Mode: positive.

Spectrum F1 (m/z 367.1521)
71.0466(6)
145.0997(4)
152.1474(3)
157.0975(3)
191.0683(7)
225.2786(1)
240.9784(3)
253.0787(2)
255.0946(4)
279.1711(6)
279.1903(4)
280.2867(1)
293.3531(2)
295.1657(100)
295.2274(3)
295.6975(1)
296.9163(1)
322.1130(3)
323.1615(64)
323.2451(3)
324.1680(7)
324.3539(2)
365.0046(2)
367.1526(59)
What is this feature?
Ion formula probably C20H24NaO5+. Observed at 155 s.
Peaks:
- m/z 279.1711 C18H24NaO+ (loss of C2O4)
- m/z 295.1657 C18H24NaO2+ (loss of C2O3)
- m/z 323.1615 C19H24NaO3+ (loss of CO2)
- m/z 367.1526 C20H24NaO5+ precursor

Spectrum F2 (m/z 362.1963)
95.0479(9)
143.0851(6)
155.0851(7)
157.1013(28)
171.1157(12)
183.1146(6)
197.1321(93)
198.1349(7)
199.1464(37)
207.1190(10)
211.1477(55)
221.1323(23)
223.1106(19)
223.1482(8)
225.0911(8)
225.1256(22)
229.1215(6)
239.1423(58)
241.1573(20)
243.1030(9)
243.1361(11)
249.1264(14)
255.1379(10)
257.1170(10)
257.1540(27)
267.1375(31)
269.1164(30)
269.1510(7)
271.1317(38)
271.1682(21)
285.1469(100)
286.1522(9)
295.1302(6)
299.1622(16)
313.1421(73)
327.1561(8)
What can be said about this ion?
Reads as calcium adduct ion (CaC16H34O6+). Observed at 156 s.

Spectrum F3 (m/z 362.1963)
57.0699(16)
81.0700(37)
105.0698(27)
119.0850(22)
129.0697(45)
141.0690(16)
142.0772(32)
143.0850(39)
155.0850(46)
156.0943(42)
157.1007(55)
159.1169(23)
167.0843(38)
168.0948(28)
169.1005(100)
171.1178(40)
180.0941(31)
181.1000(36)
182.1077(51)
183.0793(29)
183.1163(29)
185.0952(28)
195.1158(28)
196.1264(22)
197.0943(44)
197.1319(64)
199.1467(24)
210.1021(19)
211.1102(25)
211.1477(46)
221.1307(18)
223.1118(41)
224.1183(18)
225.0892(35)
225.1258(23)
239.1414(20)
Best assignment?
Reads as calcium adduct ion (CaC16H34O6+). Observed at 156 s.

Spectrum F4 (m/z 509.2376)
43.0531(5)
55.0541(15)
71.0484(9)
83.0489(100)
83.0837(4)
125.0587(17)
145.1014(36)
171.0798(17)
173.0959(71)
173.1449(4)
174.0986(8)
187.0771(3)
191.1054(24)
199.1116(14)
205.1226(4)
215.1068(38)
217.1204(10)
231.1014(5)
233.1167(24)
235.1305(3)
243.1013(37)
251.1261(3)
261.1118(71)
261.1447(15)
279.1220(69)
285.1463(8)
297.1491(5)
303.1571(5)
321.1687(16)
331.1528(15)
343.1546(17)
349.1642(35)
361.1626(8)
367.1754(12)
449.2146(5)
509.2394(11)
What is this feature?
[M+H]+ of C26H36O10; best candidate, uncertain: Nortrilobolide, CC=C(C)C(=O)OC1CC2C(=C1C)C1OC(=O)C(C)(O)C1(O)C(OC(=O)CCC)CC2(C)OC(C)=O. Observed at 156 s.
Peaks:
- m/z 43.0531 C3H7+
- m/z 55.0541 C4H7+
- m/z 71.0484 C4H7O+
- m/z 83.0489 C5H7O+
- m/z 125.0587 C7H9O2+
- m/z 145.1014 C11H13+
- m/z 171.0798 C12H11O+
- m/z 173.0959 C12H13O+
- m/z 191.1054 C12H15O2+
- m/z 199.1116 C14H15O+
- m/z 215.1068 C14H15O2+
- m/z 217.1204 C14H17O2+
- m/z 231.1014 C14H15O3+
- m/z 233.1167 C14H17O3+
- m/z 243.1013 C15H15O3+
- m/z 261.1118 C15H17O4+
- m/z 279.1220 C15H19O5+
- m/z 285.1463 C18H21O3+
- m/z 297.1491 C19H21O3+
- m/z 303.1571 C18H23O4+
- m/z 321.1687 C18H25O5+ (loss of C8H12O5)
- m/z 331.1528 C19H23O5+ (loss of C7H14O5)
- m/z 343.1546 C20H23O5+ (loss of C6H14O5)
- m/z 349.1642 C19H25O6+ (loss of C7H12O4)
- m/z 361.1626 C20H25O6+ (loss of C6H12O4)
- m/z 367.1754 C19H27O7+ (loss of C7H10O3)
- m/z 449.2146 C24H33O8+ (loss of C2H4O2)
- m/z 509.2394 C26H37O10+ precursor
Structure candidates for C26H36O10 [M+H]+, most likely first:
- Nortrilobolide, CC=C(C)C(=O)OC1CC2C(=C1C)C1OC(=O)C(C)(O)C1(O)C(OC(=O)CCC)CC2(C)OC(C)=O, p=0.54
- other, p=0.46

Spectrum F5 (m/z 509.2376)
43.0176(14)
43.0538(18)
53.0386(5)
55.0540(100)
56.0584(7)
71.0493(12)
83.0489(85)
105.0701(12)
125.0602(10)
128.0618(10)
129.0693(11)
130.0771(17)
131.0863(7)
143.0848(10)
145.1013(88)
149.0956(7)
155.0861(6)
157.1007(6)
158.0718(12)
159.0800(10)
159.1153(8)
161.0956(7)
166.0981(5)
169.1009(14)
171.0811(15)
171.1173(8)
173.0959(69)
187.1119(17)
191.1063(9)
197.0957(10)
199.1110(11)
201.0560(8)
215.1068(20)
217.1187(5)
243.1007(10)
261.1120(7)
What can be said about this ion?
[M+H]+ of C26H36O10; best candidate, uncertain: Nortrilobolide, CC=C(C)C(=O)OC1CC2C(=C1C)C1OC(=O)C(C)(O)C1(O)C(OC(=O)CCC)CC2(C)OC(C)=O. Observed at 156 s.
Peaks:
- m/z 43.0176 C2H3O+
- m/z 43.0538 C3H7+
- m/z 53.0386 C4H5+
- m/z 55.0540 C4H7+
- m/z 71.0493 C4H7O+
- m/z 83.0489 C5H7O+
- m/z 105.0701 C8H9+
- m/z 125.0602 C7H9O2+
- m/z 128.0618 C10H8+•
- m/z 129.0693 C10H9+
- m/z 130.0771 C10H10+•
- m/z 131.0863 C10H11+
- m/z 143.0848 C11H11+
- m/z 145.1013 C11H13+
- m/z 149.0956 C10H13O+
- m/z 155.0861 C12H11+
- m/z 157.1007 C12H13+
- m/z 158.0718 C11H10O+•
- m/z 159.0800 C11H11O+
- m/z 159.1153 C12H15+
- m/z 161.0956 C11H13O+
- m/z 169.1009 C13H13+
- m/z 171.0811 C12H11O+
- m/z 171.1173 C13H15+
- m/z 173.0959 C12H13O+
- m/z 187.1119 C13H15O+
- m/z 191.1063 C12H15O2+
- m/z 197.0957 C14H13O+
- m/z 199.1110 C14H15O+
- m/z 215.1068 C14H15O2+
- m/z 243.1007 C15H15O3+
- m/z 261.1120 C15H17O4+
Structure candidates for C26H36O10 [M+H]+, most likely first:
- Nortrilobolide, CC=C(C)C(=O)OC1CC2C(=C1C)C1OC(=O)C(C)(O)C1(O)C(OC(=O)CCC)CC2(C)OC(C)=O, p=0.61
- other, p=0.39

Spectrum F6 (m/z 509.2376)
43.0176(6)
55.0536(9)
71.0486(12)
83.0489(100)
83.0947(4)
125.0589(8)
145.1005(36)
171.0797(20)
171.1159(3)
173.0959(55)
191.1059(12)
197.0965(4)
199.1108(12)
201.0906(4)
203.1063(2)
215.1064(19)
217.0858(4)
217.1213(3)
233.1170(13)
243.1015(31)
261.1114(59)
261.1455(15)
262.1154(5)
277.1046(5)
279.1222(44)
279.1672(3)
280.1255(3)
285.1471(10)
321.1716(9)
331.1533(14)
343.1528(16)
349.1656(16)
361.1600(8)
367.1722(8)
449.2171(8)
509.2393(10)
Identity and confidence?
[M+H]+ of C26H36O10; best candidate, uncertain: Nortrilobolide, CC=C(C)C(=O)OC1CC2C(=C1C)C1OC(=O)C(C)(O)C1(O)C(OC(=O)CCC)CC2(C)OC(C)=O. Observed at 156 s.
Peaks:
- m/z 43.0176 C2H3O+
- m/z 55.0536 C4H7+
- m/z 71.0486 C4H7O+
- m/z 83.0489 C5H7O+
- m/z 125.0589 C7H9O2+
- m/z 145.1005 C11H13+
- m/z 171.0797 C12H11O+
- m/z 173.0959 C12H13O+
- m/z 191.1059 C12H15O2+
- m/z 199.1108 C14H15O+
- m/z 215.1064 C14H15O2+
- m/z 233.1170 C14H17O3+
- m/z 243.1015 C15H15O3+
- m/z 261.1114 C15H17O4+
- m/z 277.1046 C15H17O5+
- m/z 279.1222 C15H19O5+
- m/z 285.1471 C18H21O3+
- m/z 331.1533 C19H23O5+ (loss of C7H14O5)
- m/z 343.1528 C20H23O5+ (loss of C6H14O5)
- m/z 349.1656 C19H25O6+ (loss of C7H12O4)
- m/z 367.1722 C19H27O7+ (loss of C7H10O3)
- m/z 449.2171 C24H33O8+ (loss of C2H4O2)
- m/z 509.2393 C26H37O10+ precursor
Structure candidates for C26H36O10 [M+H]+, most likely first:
- Nortrilobolide, CC=C(C)C(=O)OC1CC2C(=C1C)C1OC(=O)C(C)(O)C1(O)C(OC(=O)CCC)CC2(C)OC(C)=O, p=0.54
- other, p=0.46

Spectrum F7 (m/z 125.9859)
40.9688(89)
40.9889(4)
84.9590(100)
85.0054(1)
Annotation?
Reads as inorganic or metal-containing ion. This scan alone may not settle the call. Observed at 158 s.

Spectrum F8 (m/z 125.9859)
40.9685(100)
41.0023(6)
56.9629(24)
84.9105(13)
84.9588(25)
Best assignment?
Reads as inorganic or metal-containing ion. This scan alone may not settle the call. Observed at 158 s.

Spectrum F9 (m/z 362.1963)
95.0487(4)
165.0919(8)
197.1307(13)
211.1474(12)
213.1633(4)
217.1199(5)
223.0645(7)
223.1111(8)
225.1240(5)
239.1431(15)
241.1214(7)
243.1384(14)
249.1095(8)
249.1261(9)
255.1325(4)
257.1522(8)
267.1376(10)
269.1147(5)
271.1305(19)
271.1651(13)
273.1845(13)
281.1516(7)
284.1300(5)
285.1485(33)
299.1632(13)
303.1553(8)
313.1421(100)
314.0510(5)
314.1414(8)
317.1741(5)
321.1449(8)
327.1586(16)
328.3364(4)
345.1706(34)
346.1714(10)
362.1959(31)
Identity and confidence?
Reads as calcium adduct ion (CaC16H34O6+). Observed at 158 s.

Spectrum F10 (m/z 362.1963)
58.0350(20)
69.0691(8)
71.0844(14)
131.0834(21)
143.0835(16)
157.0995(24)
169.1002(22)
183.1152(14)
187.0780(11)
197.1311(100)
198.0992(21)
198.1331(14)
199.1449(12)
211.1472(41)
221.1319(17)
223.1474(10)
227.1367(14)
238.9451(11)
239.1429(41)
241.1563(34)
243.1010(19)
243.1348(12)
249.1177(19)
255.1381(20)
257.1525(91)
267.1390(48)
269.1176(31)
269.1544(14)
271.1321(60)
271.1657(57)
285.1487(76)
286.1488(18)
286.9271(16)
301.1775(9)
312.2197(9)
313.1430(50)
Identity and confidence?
Reads as calcium adduct ion (CaC16H34O6+). Observed at 158 s.

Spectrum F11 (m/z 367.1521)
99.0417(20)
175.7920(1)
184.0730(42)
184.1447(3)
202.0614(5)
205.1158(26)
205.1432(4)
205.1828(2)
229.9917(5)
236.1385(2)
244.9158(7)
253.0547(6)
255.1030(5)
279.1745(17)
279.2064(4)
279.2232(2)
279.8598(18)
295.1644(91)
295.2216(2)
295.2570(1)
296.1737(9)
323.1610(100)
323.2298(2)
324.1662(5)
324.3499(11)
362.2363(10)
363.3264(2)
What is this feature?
Neutral losses: CO2 to 323.1610. Tentative formulas, best first: C20H24NaO5+ (56% of fragment height). Observed at 159 s.

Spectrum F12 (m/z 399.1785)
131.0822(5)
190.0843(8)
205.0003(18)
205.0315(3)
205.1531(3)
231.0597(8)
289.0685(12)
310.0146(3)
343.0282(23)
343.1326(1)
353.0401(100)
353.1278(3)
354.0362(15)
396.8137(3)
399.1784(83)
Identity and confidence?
Ion formula probably C21H28NaO6+. This scan alone may not settle the call. Some main peaks are unassigned, so the spectrum may be mixed. Observed at 161 s.

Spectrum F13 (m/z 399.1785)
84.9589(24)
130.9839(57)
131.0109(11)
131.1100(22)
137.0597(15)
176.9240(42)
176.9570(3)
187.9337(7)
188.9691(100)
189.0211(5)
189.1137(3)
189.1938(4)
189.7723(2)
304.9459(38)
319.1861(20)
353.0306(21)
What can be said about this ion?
Ion formula probably C21H28NaO6+. This scan alone may not settle the call. Some main peaks are unassigned, so the spectrum may be mixed. Observed at 161 s.

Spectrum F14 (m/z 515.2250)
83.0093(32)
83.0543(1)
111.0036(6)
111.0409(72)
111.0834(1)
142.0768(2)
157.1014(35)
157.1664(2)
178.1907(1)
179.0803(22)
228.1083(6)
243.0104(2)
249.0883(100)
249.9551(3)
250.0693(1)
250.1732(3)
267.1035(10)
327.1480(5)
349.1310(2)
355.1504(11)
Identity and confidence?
Likely formula C26H36O9 ([M+Na]+, ion C26H36NaO9+). This ion alone may not settle the call. Observed at 162 s.
Peaks:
- m/z 83.0093 C2H4NaO2+
- m/z 111.0409 C4H8NaO2+
- m/z 157.1014 C12H13+

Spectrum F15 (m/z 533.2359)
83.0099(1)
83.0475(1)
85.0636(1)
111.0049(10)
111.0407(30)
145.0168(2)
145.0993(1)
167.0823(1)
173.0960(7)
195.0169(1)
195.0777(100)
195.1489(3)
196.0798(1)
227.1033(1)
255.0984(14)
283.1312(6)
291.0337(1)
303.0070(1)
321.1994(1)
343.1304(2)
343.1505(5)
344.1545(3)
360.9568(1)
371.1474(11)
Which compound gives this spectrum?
The ion is C26H38NaO10+. This scan alone may not settle the call. Observed at 163 s.
Peaks:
- m/z 111.0049 C3H4NaO3+
- m/z 111.0407 C4H8NaO2+
- m/z 173.0960 C12H13O+
- m/z 195.0777 C12H12NaO+
- m/z 255.0984 C14H16NaO3+
- m/z 371.1474 C19H24NaO6+ (loss of C7H14O4)

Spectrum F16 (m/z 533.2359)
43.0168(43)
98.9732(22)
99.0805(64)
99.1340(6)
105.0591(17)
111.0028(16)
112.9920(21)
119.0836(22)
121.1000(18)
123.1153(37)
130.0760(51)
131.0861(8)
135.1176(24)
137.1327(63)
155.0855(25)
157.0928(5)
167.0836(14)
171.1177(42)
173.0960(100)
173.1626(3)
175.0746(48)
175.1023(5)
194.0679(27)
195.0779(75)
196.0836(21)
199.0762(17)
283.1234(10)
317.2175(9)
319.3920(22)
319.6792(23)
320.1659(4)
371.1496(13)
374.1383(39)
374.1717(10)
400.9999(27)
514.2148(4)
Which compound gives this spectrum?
The ion is C26H38NaO10+. This scan alone may not settle the call. Observed at 164 s.
Peaks:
- m/z 43.0168 C2H3O+
- m/z 99.0805 C6H11O+
- m/z 121.1000 C9H13+
- m/z 123.1153 C9H15+
- m/z 131.0861 C10H11+
- m/z 137.1327 C10H17+
- m/z 155.0855 C12H11+
- m/z 173.0960 C12H13O+
- m/z 175.0746 C11H11O2+
- m/z 195.0779 C12H12NaO+
- m/z 199.0762 C13H11O2+
- m/z 374.1717 C21H26O6+•

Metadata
Source: Thapsia garganica
Preparation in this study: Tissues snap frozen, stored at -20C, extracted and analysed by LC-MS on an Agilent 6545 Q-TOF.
Data set: Thapsia Chemical Defense
Accession: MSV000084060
